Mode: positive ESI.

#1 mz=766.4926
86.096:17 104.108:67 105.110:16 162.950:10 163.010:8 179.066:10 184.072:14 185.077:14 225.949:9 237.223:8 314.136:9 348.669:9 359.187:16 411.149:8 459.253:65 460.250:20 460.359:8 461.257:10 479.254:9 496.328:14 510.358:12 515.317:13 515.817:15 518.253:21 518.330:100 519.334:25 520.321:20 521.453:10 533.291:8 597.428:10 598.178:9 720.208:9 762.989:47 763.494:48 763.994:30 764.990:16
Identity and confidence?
Small ions: 104.108 C5H14NO+, 86.096 C5H12N+. No formula scored well. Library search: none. It comes off at 6.1 min.

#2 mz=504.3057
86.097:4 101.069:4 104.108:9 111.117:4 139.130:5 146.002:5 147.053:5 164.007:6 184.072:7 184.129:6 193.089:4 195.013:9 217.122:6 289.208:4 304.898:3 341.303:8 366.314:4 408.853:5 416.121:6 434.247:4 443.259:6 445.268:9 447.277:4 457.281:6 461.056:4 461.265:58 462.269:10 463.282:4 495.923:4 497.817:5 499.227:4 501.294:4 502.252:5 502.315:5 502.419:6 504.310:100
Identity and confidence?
A weak lead: LPE 18:0, C23H48NO7P, [M+Na]+. (p = 0.53). It comes off at 6.9 min.

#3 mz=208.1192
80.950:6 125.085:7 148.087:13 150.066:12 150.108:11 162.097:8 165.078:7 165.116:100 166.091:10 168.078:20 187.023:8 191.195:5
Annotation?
Tentative composition C9H14N5O+. Another ion of the same compound would help confirm this. Much of the strong signal is not assigned to this ion. It comes off at 8.3 min.

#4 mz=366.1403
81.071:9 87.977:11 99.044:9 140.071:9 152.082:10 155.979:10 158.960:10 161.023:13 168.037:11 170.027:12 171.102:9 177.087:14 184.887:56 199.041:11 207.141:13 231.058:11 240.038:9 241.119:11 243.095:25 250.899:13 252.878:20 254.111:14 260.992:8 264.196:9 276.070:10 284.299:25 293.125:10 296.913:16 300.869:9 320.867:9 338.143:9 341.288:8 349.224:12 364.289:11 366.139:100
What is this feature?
Losses from the precursor: CO to 338.143. Small ions: 140.071 C7H10NO2+, 81.071 C6H9+. No formula scored well. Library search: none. It comes off at 8.7 min.

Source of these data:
Source: Homo sapiens
Acquired on: impact
Run details: method: C18 reverse phase, ESI positive, Maxis Impact HD; time: day 12; extract: ethanol-water (9:1); material: feces; clinical group: healthy
Title: Malawi Legume Study
Accession: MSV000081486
